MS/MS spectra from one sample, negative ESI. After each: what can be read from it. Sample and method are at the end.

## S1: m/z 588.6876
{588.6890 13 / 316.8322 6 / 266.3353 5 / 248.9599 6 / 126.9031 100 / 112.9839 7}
Likely inorganic or metal-containing ion. (p = 0.80). Retention 1037 s. Energy setting: 25.

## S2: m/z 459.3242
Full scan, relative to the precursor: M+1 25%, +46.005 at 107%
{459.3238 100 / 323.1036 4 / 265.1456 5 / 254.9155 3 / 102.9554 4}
Best ion formula, uncertain: C32H43O2-. Another ion of the same compound would help confirm this. Retention 1037 s. Energy setting: 25.

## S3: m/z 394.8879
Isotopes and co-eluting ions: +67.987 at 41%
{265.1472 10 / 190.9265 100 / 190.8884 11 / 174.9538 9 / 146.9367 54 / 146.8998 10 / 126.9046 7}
Likely inorganic or metal-containing ion. (p = 0.80). Retention 1037 s. Energy setting: 25.

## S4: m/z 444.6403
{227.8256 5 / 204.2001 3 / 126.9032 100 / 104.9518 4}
Likely inorganic or metal-containing ion. A better scan would help confirm this. (p = 0.78). Retention 1038 s. Energy setting: 25.

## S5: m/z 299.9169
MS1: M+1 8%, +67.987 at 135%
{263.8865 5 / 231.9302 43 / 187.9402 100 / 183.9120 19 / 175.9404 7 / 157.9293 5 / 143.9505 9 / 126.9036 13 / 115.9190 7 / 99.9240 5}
Likely inorganic or metal-containing ion. (p = 0.80). Retention 1038 s. Energy setting: 25.

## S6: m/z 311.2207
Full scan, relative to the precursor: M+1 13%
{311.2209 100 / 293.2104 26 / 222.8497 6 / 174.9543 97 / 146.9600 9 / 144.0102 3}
Best ion formula, uncertain: C18H31O4-. Retention 1038 s. Energy setting: 25.

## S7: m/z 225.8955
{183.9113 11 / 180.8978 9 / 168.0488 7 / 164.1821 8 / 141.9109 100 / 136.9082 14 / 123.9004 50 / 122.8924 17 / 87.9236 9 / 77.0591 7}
Likely inorganic or metal-containing ion. (p = 0.80). Retention 1038 s. Energy setting: 25.

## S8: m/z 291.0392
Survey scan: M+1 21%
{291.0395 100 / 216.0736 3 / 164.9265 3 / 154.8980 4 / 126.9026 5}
Likely inorganic or metal-containing ion. (p = 0.65). Retention 1039 s. Energy setting: 25.

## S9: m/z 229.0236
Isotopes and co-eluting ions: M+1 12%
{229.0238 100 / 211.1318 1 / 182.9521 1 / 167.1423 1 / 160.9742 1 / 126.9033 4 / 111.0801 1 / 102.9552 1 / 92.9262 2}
Likely inorganic or metal-containing ion. (p = 0.80). Retention 1039 s. Energy setting: 25.

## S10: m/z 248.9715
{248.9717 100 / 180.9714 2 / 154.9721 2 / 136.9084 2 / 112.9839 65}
Likely inorganic or metal-containing ion. (p = 0.80) The spectrum may be mixed. Retention 1039 s. Energy setting: 25.

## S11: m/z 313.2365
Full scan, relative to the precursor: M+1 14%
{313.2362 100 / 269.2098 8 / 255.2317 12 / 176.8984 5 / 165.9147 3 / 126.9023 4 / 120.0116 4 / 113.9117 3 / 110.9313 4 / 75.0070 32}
Ion C18H33O4-, likely [M-H]- of C18H34O4; structure open. Retention 1040 s. Energy setting: 25.

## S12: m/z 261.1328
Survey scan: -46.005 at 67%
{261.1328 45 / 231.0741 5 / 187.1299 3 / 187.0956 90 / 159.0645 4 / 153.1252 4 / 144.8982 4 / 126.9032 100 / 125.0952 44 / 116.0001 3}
Best ion formula, uncertain: C12H21O6-. A better scan would help confirm this. Retention 1040 s. Energy setting: 25.

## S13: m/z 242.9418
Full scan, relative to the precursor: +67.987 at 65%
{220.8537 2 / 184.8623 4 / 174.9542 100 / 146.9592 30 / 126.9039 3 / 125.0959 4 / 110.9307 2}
Likely inorganic or metal-containing ion. (p = 0.80). Retention 1040 s. Energy setting: 25.

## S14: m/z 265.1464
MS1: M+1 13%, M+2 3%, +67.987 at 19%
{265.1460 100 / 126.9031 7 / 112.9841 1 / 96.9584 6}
Likely inorganic or metal-containing ion. (p = 0.80). Retention 1040 s. Energy setting: 25.

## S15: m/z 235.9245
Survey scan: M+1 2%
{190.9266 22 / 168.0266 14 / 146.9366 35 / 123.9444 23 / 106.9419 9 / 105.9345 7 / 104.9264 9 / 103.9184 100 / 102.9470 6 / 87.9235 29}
Likely inorganic or metal-containing ion. (p = 0.80). Retention 1040 s. Energy setting: 25.

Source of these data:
Sample origin: Mus musculus
MS platform: Thermo Q Exactive Plus Orbitrap
This injection: treatment: normal diet; material: liver; genotype: LBP overexpression knock-in (LBP KI/KI); method: negative mode, reversed phase C18; time: 16 weeks; chromatography: Reversed phase; ACQUITY UPLC CSH C18 (100 x 2.1mm,1.7um)
Study: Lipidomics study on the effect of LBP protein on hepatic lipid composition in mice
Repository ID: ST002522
